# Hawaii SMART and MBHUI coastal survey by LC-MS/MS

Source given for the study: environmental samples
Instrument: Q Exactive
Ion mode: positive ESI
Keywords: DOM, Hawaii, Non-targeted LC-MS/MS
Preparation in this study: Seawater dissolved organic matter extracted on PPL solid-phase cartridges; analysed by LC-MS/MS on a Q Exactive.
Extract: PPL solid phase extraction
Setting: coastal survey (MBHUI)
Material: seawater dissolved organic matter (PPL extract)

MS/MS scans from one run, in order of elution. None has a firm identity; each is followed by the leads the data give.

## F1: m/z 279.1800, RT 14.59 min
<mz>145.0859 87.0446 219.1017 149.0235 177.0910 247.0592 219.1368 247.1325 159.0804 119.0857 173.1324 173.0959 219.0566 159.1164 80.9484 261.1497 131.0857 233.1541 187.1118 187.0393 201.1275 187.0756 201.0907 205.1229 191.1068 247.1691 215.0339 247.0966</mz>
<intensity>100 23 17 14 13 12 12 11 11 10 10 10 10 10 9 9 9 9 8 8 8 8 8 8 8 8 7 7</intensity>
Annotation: Best ion formula, uncertain: C13H27O6+. Confidence 0.66.
Annotated peaks: 87.0446 = C4H7O2+; 119.0857 = C9H11+; 131.0857 = C10H11+; 145.0859 = C7H13O3+; 159.1164 = C12H15+; 177.0910 = C11H13O2+; 191.1068 = C12H15O2+ (loss of CH12O4)

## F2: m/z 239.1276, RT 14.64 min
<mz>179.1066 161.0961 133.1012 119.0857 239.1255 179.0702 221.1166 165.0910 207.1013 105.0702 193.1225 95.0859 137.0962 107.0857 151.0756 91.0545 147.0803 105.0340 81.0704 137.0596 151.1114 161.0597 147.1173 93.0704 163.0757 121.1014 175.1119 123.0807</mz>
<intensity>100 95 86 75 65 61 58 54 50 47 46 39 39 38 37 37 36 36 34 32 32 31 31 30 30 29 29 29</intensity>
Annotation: Losses from the precursor: CH4O to 207.1013, CH2O2 to 193.1225, C2H4O2 to 179.1066, C5H8O4 to 107.0857. By mass alone: 161.0961 C11H13O+, 147.1173 C11H15+, 137.0962 C9H13O+, 133.1012 C10H13+, 123.0807 C8H11O+, 121.1014 C9H13+, 119.0857 C9H11+, 107.0857 C8H11+, 105.0702 C8H9+, 95.0859 C7H11+, 93.0704 C7H9+, 91.0545 C7H7+, 81.0704 C6H9+. Often a marker: 91.0545 (benzyl or tropylium); isomers are possible.

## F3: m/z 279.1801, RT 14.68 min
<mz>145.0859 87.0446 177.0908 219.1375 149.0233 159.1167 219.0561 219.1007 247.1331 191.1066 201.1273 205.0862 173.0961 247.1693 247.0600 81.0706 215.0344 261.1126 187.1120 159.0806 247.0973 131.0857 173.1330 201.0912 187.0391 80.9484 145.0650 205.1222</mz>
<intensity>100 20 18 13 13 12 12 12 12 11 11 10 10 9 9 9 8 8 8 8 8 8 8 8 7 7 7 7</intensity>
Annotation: Best ion formula, uncertain: C13H27O6+. Confidence 0.66.
Annotated peaks: 81.0706 = C6H9+; 87.0446 = C4H7O2+; 131.0857 = C10H11+; 145.0650 = C10H9O+; 145.0859 = C7H13O3+; 159.1167 = C12H15+; 177.0908 = C11H13O2+; 191.1066 = C12H15O2+ (loss of CH12O4)

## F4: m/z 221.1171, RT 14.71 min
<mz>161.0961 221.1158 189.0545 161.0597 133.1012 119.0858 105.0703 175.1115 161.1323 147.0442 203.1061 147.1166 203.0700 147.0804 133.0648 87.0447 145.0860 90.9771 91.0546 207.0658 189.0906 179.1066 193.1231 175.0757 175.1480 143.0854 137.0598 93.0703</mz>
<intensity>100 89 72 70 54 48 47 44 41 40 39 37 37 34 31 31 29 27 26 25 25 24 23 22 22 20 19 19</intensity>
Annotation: Losses from the precursor: CH4O to 189.0906, CH2O2 to 175.1115, C2H4O2 to 161.0961, C2H2O3 to 147.1166. By mass alone: 147.0804 C10H11O+, 133.1012 C10H13+, 133.0648 C9H9O+, 119.0858 C9H11+, 105.0703 C8H9+, 93.0703 C7H9+, 91.0546 C7H7+, 87.0447 C4H7O2+. Often a marker: 91.0546 (benzyl or tropylium); isomers are possible.

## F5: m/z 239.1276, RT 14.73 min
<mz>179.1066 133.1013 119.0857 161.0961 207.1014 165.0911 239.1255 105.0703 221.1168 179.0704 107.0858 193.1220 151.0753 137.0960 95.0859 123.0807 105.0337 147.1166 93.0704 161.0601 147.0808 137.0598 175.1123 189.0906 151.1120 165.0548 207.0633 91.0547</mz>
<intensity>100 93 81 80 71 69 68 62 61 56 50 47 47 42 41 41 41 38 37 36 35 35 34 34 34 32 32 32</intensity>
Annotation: Losses from the precursor: H2O to 221.1168, CH4O to 207.1014, C2H4O2 to 179.1066, C5H8O4 to 107.0858. By mass alone: 151.1120 C10H15O+, 133.1013 C10H13+, 123.0807 C8H11O+, 119.0857 C9H11+, 107.0858 C8H11+, 105.0703 C8H9+, 95.0859 C7H11+, 93.0704 C7H9+, 91.0547 C7H7+. Often a marker: 91.0547 (benzyl or tropylium); isomers are possible.

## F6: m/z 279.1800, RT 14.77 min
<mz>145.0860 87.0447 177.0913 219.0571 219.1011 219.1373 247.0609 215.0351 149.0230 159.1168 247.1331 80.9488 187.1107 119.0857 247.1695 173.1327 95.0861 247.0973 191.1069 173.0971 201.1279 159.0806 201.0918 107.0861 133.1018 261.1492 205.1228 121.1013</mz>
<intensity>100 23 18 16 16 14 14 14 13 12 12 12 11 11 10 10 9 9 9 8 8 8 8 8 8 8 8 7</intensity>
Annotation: Best ion formula, uncertain: C13H27O6+. Confidence 0.66.
Annotated peaks: 87.0447 = C4H7O2+; 95.0861 = C7H11+; 107.0861 = C8H11+; 119.0857 = C9H11+; 121.1013 = C9H13+; 133.1018 = C10H13+; 145.0860 = C7H13O3+; 159.1168 = C12H15+; 177.0913 = C11H13O2+; 191.1069 = C12H15O2+ (loss of CH12O4)

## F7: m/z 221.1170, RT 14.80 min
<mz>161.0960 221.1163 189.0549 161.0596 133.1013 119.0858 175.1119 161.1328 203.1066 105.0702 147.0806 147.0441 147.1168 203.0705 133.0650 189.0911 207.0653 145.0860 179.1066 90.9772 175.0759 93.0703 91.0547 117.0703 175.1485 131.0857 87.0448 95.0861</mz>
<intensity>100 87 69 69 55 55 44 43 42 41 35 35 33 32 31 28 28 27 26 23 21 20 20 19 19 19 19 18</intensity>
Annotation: Losses from the precursor: H2O to 203.1066, CH2O2 to 175.1119, C2H4O2 to 161.0960, C2H2O3 to 147.1168. By mass alone: 161.1328 C12H17+, 147.0806 C10H11O+, 133.1013 C10H13+, 133.0650 C9H9O+, 131.0857 C10H11+, 119.0858 C9H11+, 117.0703 C9H9+, 105.0702 C8H9+, 95.0861 C7H11+, 93.0703 C7H9+, 91.0547 C7H7+, 87.0448 C4H7O2+. Often a marker: 91.0547 (benzyl or tropylium); isomers are possible.

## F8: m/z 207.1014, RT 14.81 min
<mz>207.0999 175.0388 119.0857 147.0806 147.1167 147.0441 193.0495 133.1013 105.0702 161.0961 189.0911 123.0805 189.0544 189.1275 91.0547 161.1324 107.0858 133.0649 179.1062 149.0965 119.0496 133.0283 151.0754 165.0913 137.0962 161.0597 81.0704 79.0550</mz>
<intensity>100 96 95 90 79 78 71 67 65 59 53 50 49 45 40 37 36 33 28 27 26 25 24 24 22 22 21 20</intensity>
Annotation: Losses from the precursor: H2O to 189.0911, CH2O2 to 161.0961, C2H4O2 to 147.0806, C2H2O3 to 133.1013. By mass alone: 149.0965 C10H13O+, 147.0806 C10H11O+, 137.0962 C9H13O+, 133.1013 C10H13+, 133.0649 C9H9O+, 123.0805 C8H11O+, 119.0857 C9H11+, 107.0858 C8H11+, 105.0702 C8H9+, 91.0547 C7H7+, 81.0704 C6H9+, 79.0550 C6H7+. Often a marker: 91.0547 (benzyl or tropylium); isomers are possible.
